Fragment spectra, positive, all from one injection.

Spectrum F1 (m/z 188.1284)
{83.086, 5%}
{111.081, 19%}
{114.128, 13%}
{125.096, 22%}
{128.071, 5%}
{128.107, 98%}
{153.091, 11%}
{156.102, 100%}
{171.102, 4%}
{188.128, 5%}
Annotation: Fragments with one fitting formula: 156.102 C8H14NO2+, 128.107 C7H14NO+, 125.096 C8H13O+, 114.128 C7H16N+, 111.081 C7H11O+. RT 4.3 min.

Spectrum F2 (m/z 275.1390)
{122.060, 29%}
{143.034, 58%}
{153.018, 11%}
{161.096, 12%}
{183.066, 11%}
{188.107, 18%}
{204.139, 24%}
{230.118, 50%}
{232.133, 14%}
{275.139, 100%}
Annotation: Fragments with one fitting formula: 122.060 C7H8NO+. RT 4.3 min.

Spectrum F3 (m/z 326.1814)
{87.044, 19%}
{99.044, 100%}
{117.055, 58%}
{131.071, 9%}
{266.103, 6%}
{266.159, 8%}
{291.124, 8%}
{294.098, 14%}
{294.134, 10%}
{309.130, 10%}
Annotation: Fragments with one fitting formula: 131.071 C6H11O3+, 117.055 C5H9O3+, 99.044 C5H7O2+, 87.044 C4H7O2+. RT 4.9 min.

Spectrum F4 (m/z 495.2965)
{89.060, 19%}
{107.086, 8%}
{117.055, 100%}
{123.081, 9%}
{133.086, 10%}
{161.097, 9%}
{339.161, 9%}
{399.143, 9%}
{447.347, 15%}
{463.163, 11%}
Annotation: Fragments with one fitting formula: 133.086 C6H13O3+, 123.081 C8H11O+, 117.055 C5H9O3+, 107.086 C8H11+, 89.060 C4H9O2+. Often a marker: 89.060 (polyethylene glycol unit); isomers are possible. RT 6.6 min.

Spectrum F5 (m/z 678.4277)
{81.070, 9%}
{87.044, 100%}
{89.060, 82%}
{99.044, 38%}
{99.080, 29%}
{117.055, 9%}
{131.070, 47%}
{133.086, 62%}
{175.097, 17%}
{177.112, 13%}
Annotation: Fragments with one fitting formula: 133.086 C6H13O3+, 131.070 C6H11O3+, 117.055 C5H9O3+, 99.080 C6H11O+, 99.044 C5H7O2+, 89.060 C4H9O2+, 87.044 C4H7O2+, 81.070 C6H9+. Often a marker: 133.086 (polyethylene glycol unit), 89.060 (polyethylene glycol unit); isomers are possible. RT 6.5 min.

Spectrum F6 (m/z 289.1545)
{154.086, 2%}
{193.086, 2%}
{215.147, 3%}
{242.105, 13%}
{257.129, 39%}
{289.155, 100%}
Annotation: Unknown. RT 4.2 min.

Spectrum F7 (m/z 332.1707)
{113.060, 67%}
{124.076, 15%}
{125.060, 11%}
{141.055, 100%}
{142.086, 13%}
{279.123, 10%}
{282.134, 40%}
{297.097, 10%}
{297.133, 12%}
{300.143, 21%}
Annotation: Fragments with one fitting formula: 142.086 C7H12NO2+, 141.055 C7H9O3+, 125.060 C7H9O2+, 124.076 C7H10NO+, 113.060 C6H9O2+. RT 4.2 min.

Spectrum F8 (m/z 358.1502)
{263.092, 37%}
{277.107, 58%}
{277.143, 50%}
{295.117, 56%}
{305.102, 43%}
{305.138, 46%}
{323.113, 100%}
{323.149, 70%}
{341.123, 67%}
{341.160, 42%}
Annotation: Unknown. RT 4.3 min.

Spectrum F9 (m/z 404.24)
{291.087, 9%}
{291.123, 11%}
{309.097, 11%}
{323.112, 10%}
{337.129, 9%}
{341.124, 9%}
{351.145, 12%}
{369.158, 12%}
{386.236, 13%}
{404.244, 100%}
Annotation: Likely calcium adduct ion: CaC15H39N3O5Na+. Confidence 0.67. RT 4.9 min.

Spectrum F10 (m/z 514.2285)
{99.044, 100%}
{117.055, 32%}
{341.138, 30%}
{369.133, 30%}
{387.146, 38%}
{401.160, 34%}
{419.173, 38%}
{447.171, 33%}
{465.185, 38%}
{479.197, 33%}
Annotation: Fragments with one fitting formula: 117.055 C5H9O3+, 99.044 C5H7O2+. RT 6.6 min.

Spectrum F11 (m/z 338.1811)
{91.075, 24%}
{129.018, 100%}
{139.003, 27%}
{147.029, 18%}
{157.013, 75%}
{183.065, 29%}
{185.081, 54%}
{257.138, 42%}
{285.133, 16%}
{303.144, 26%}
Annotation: Fragments with one fitting formula: 91.075 C4H11O2+. RT 5.9 min.

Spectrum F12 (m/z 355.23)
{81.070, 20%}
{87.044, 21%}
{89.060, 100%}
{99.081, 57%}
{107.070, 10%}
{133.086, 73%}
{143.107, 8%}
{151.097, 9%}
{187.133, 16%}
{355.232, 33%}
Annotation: Fragments with one fitting formula: 151.097 C6H15O4+, 143.107 C8H15O2+, 133.086 C6H13O3+, 107.070 C4H11O3+, 99.081 C6H11O+, 89.060 C4H9O2+, 87.044 C4H7O2+, 81.070 C6H9+. Often a marker: 133.086 (polyethylene glycol unit), 89.060 (polyethylene glycol unit); isomers are possible. RT 4.4 min.

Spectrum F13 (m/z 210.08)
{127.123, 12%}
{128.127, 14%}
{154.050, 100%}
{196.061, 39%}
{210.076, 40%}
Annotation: No annotation. RT 5.7 min.

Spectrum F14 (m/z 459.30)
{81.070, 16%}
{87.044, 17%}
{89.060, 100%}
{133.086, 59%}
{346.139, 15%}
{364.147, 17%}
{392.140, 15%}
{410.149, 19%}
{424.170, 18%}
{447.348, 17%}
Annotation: Fragments with one fitting formula: 133.086 C6H13O3+, 89.060 C4H9O2+, 87.044 C4H7O2+, 81.070 C6H9+. Often a marker: 133.086 (polyethylene glycol unit), 89.060 (polyethylene glycol unit); isomers are possible. RT 6.2 min.

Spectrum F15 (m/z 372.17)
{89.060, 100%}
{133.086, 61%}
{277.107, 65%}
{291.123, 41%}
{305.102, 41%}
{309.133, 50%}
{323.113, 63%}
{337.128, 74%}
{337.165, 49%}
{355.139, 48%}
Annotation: Likely metal adduct ion. Confidence 0.70. RT 5.8 min.

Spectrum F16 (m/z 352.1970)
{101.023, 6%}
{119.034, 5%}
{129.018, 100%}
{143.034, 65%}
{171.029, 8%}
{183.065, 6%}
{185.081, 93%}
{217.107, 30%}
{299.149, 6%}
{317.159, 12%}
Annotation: Fragments with one fitting formula: 101.023 C4H5O3+. RT 6.9 min.

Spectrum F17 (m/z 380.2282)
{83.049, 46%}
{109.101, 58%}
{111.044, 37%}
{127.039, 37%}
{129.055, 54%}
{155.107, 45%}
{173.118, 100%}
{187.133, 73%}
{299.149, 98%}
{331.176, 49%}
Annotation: Fragments with one fitting formula: 173.118 C9H17O3+, 155.107 C9H15O2+, 129.055 C6H9O3+, 127.039 C6H7O3+, 111.044 C6H7O2+, 109.101 C8H13+, 83.049 C5H7O+. RT 6.6 min.

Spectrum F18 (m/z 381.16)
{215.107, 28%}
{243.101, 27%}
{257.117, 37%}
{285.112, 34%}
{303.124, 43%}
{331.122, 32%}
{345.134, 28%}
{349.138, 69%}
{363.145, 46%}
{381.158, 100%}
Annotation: Unassigned. RT 5.2 min.

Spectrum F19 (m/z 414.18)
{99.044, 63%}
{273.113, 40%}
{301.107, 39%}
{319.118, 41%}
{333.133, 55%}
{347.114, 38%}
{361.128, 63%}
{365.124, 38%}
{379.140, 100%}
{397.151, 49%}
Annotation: Likely metal adduct ion. A better scan would help confirm this. Confidence 0.73. RT 4.5 min.

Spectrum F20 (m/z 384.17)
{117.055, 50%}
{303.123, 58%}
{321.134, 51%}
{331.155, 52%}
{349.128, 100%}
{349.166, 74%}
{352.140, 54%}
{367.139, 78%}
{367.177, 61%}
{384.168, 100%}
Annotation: Likely metal adduct ion. Confidence 0.78. RT 5.3 min.

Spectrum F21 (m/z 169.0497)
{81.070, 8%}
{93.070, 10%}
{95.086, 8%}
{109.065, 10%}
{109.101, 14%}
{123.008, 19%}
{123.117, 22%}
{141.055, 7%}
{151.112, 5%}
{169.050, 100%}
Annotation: Fragments with one fitting formula: 141.055 C7H9O3+, 109.065 C7H9O+, 93.070 C7H9+, 81.070 C6H9+. RT 6.5 min.

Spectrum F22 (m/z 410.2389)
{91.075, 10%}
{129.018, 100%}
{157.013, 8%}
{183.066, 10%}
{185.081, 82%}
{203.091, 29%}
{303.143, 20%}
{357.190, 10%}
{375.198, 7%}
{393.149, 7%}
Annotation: Fragments with one fitting formula: 157.013 C6H5O5+, 91.075 C4H11O2+. RT 6.5 min.

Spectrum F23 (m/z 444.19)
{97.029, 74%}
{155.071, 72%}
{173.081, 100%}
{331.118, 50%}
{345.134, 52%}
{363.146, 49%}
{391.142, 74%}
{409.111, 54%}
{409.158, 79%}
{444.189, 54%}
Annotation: Fragments with one fitting formula: 155.071 C8H11O3+, 97.029 C5H5O2+. RT 4.0 min.

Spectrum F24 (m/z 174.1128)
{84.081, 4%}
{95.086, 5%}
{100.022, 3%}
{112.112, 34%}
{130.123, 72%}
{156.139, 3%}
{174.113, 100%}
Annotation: Fragments with one fitting formula: 130.123 C7H16NO+, 112.112 C7H14N+, 95.086 C7H11+, 84.081 C5H10N+. RT 4.7 min.

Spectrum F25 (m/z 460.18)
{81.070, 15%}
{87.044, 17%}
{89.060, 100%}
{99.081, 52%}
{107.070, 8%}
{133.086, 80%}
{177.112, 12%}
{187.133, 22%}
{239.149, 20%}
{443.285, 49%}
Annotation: Fragments with one fitting formula: 133.086 C6H13O3+, 107.070 C4H11O3+, 99.081 C6H11O+, 89.060 C4H9O2+, 87.044 C4H7O2+, 81.070 C6H9+. Often a marker: 133.086 (polyethylene glycol unit), 89.060 (polyethylene glycol unit); isomers are possible. RT 4.9 min.

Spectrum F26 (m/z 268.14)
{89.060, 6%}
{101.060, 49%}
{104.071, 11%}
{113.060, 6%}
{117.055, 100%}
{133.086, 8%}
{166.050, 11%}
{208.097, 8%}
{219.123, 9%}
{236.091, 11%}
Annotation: Fragments with one fitting formula: 133.086 C6H13O3+, 117.055 C5H9O3+, 104.071 C4H10NO2+, 101.060 C5H9O2+, 89.060 C4H9O2+. RT 4.0 min.

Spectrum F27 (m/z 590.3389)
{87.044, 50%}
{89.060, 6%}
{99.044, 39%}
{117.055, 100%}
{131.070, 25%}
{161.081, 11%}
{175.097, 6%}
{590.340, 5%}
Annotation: Fragments with one fitting formula: 131.070 C6H11O3+, 117.055 C5H9O3+, 99.044 C5H7O2+, 89.060 C4H9O2+, 87.044 C4H7O2+. RT 6.1 min.

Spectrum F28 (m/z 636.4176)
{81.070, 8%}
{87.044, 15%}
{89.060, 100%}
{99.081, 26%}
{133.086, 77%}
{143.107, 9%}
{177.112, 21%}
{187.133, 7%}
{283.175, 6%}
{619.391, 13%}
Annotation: Fragments with one fitting formula: 143.107 C8H15O2+, 133.086 C6H13O3+, 99.081 C6H11O+, 89.060 C4H9O2+, 87.044 C4H7O2+, 81.070 C6H9+. Often a marker: 133.086 (polyethylene glycol unit), 89.060 (polyethylene glycol unit); isomers are possible. RT 5.5 min.

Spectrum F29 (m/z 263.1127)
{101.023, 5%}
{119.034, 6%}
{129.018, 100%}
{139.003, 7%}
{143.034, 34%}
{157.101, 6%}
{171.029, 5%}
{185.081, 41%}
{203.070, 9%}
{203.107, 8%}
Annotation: Fragments with one fitting formula: 101.023 C4H5O3+. RT 6.7 min.

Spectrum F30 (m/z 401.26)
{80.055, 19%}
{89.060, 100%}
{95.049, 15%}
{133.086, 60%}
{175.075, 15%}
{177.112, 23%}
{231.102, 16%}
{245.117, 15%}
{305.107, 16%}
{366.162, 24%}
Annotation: Fragments with one fitting formula: 133.086 C6H13O3+, 95.049 C6H7O+, 89.060 C4H9O2+. Often a marker: 133.086 (polyethylene glycol unit), 89.060 (polyethylene glycol unit); isomers are possible. RT 5.1 min.

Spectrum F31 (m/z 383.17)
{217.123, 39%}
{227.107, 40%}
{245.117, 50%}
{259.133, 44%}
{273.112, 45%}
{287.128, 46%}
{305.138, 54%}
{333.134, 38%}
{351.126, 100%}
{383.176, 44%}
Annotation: Unknown. RT 6.2 min.

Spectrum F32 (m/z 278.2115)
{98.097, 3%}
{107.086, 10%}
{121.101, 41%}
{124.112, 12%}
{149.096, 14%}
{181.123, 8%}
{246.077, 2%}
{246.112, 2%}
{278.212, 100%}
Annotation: Fragments with one fitting formula: 149.096 C10H13O+, 124.112 C8H14N+, 121.101 C9H13+, 107.086 C8H11+, 98.097 C6H12N+. RT 5.2 min.

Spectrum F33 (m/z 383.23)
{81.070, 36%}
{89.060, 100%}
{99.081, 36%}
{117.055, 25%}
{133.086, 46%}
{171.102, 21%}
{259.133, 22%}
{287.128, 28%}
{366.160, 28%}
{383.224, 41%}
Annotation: Fragments with one fitting formula: 171.102 C9H15O3+, 133.086 C6H13O3+, 117.055 C5H9O3+, 99.081 C6H11O+, 89.060 C4H9O2+, 81.070 C6H9+. Often a marker: 133.086 (polyethylene glycol unit), 89.060 (polyethylene glycol unit); isomers are possible. RT 5.4 min.

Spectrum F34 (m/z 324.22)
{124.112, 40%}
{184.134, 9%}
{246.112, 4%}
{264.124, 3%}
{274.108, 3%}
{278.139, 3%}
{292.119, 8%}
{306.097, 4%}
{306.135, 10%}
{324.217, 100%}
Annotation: Fragments with one fitting formula: 124.112 C8H14N+. RT 4.0 min.

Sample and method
Source given for the study: Coral reef
Study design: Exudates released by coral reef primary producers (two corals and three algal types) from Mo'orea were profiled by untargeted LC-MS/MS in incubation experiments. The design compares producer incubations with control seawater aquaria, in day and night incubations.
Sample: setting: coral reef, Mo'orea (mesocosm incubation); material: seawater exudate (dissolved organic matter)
Project: IIN - Coral Reef Metabolites Moorea
Tags: GNPS, iin, coral reef, Moorea
